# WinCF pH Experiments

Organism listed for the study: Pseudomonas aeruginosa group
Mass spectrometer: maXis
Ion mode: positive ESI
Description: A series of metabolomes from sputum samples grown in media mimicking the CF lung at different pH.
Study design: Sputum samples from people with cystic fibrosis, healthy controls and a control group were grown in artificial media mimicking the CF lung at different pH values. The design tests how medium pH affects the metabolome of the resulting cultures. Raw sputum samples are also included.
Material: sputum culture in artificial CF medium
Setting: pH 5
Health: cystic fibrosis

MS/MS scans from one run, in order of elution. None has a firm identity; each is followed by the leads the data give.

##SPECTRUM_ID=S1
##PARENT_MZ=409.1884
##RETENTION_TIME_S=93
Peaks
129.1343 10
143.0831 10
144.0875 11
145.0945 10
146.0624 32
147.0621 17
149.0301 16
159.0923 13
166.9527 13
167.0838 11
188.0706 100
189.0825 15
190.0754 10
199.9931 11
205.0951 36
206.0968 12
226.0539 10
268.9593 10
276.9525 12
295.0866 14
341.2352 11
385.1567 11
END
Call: Ion C22H25N4O4+, likely [M+H]+ of C22H24N4O4; structure open.

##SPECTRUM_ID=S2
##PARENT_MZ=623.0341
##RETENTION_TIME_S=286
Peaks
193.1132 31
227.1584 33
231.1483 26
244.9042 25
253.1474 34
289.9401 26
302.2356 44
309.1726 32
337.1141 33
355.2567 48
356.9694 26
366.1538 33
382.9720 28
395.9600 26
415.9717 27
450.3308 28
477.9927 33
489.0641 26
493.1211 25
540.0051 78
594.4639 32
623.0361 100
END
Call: No annotation.

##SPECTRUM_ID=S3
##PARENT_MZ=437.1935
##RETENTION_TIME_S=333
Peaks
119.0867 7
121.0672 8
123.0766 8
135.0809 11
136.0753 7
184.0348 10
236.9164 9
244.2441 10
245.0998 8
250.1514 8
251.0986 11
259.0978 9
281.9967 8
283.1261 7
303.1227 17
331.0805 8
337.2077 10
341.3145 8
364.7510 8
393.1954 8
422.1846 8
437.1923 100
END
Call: Best ion formula, uncertain: C24H30NaO6+. This scan alone may not settle the call.

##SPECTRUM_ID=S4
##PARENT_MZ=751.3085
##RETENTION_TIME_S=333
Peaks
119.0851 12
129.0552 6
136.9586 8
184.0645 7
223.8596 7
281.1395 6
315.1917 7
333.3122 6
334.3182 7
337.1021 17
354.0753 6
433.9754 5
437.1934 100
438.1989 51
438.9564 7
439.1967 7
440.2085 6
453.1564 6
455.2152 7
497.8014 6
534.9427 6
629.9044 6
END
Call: Fragments with one fitting formula: 129.0552 C6H9O3+, 119.0851 C9H11+.

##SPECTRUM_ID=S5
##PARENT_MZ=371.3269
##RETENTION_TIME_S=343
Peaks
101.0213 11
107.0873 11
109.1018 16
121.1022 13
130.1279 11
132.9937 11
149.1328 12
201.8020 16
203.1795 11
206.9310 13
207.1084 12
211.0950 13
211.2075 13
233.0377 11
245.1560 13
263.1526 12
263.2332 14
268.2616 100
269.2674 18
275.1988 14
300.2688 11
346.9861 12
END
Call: Best ion formula, uncertain: C21H43N2O3+. Much of the strong signal is not assigned to this ion.

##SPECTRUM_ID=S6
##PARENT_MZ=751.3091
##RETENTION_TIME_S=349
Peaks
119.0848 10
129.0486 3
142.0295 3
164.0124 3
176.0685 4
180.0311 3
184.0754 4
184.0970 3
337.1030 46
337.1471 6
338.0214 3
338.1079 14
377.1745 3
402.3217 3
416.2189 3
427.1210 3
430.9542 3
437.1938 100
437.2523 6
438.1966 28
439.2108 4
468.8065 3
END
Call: Ranked ion formulas (unconfirmed): C40H51N2O8S2+, score 0.21. Fragments with one fitting formula: 119.0848 C9H11+.

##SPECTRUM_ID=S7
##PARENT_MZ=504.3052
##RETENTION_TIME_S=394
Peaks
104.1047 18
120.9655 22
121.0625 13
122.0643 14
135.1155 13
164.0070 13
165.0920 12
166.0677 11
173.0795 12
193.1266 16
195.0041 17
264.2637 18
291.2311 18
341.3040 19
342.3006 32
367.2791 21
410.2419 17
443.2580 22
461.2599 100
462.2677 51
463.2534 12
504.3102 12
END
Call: Best ion formula, uncertain: C23H48NNaO7P+. This scan alone may not settle the call.

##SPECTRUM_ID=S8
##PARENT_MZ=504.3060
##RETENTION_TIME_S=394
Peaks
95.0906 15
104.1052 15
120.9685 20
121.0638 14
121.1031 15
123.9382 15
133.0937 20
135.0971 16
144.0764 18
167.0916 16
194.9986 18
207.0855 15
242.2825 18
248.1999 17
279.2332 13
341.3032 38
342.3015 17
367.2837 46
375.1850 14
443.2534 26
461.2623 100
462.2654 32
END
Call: Ion C23H48NNaO7P+, likely [M+Na]+ of C23H48NO7P; structure open. Likely class: Glycerophospholipids.
Annotated peaks: 120.9685 = C2H2O4P+; 121.0638 = C8H9O+; 242.2825 = C16H36N+; 248.1999 = C16H26NO+; 279.2332 = C18H31O2+; 341.3032 = C21H41O3+; 342.3015 = C20H40NO3+; 443.2534 = C21H41NaO6P+ (loss of C2H7NO); 461.2623 = C21H43NaO7P+ (loss of C2H5N)

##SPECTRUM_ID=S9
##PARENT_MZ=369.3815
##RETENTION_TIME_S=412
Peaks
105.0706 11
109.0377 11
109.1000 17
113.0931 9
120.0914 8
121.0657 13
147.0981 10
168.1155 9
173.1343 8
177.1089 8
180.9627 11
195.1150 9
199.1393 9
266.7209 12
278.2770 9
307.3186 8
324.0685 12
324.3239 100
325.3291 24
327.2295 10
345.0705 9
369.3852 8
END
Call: Best ion formula, uncertain: C23H49N2O+. This scan alone may not settle the call.
Ranked candidates for C23H48N2O [M+H]+: Stearamidopropyl dimethylamine, CCCCCCCCCCCCCCCCCC(=O)NCCCN(C)C (0.22); N-[3-(dimethylamino)propyl]-16-methylheptadecanamide, CC(C)CCCCCCCCCCCCCCC(=O)NCCCN(C)C (0.09); not listed (0.69)
Annotated peaks: 105.0706 = C8H9+; 109.1000 = C8H13+; 324.3239 = C21H42NO+ (loss of C2H7N); 369.3852 = precursor

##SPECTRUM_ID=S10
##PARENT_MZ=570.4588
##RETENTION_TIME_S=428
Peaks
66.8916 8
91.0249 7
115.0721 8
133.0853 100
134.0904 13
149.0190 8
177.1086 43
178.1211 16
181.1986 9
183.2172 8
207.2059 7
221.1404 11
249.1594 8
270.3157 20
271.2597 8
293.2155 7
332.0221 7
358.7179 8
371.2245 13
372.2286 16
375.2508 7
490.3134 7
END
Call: Best ion formula, uncertain: C29H64NO9+.
Ranked candidates for C29H60O9 [M+NH4]+: CCCCCCCCCCCCCOCCOCCOCCOCCOCCOCCOCCOCCO (0.13); CC(C)CCCCCCCCCCOCCOCCOCCOCCOCCOCCOCCOCCO (0.06); not listed (0.81)
Annotated peaks: 133.0853 = C6H13O3+; 221.1404 = C13H19NO2+•; 270.3157 = C18H40N+

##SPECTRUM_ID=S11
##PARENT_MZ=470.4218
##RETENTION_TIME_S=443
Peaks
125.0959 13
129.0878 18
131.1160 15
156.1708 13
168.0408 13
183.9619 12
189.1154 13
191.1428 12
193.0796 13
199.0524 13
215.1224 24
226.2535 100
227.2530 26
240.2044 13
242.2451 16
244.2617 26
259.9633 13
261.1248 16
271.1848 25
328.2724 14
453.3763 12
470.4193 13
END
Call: Best ion formula, uncertain: C28H56NO4+. This scan alone may not settle the call. Much of the strong signal is not assigned to this ion.

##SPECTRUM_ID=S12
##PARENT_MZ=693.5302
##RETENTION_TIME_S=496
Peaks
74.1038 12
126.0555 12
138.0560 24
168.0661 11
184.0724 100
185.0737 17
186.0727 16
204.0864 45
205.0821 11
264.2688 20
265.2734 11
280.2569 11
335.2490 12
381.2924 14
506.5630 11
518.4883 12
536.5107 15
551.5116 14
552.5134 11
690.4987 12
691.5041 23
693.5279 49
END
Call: Neutral losses: C2H8NO4P to 552.5134. Fragments with one fitting formula: 168.0661 C8H10NO3+, 126.0555 C6H8NO2+.

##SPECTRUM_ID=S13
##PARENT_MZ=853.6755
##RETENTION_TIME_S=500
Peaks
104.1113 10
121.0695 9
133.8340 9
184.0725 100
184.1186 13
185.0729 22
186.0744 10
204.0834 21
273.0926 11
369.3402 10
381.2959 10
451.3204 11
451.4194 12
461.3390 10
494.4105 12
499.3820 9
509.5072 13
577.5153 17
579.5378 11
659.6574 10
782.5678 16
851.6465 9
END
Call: Best ion formula, uncertain: C49H94N2O7P+.
Annotated peaks: 184.0725 = C5H15NO4P+; 509.5072 = C37H65+

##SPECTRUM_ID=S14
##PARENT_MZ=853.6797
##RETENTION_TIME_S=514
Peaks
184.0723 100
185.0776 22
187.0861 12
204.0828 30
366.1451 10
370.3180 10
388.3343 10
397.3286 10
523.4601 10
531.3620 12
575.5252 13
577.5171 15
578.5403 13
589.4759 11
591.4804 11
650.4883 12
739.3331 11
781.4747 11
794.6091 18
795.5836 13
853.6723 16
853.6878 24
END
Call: Best ion formula, uncertain: C49H94N2O7P+.
Annotated peaks: 184.0723 = C5H15NO4P+; 187.0861 = C11H11N2O+; 366.1451 = C18H25NO5P+; 397.3286 = C24H45O4+; 591.4804 = C36H66NO3P+•; 650.4883 = C38H69NO5P+; 794.6091 = C46H85NO7P+ (loss of C3H9N); 853.6723 = precursor; 853.6878 = precursor

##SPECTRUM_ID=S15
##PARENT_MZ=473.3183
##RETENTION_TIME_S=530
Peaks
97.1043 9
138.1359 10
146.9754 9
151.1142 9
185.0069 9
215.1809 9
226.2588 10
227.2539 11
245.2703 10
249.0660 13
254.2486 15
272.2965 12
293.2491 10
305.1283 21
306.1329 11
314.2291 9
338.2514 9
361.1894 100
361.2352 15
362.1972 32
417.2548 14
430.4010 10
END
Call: The ion is C29H46O3P+. This scan alone may not settle the call.
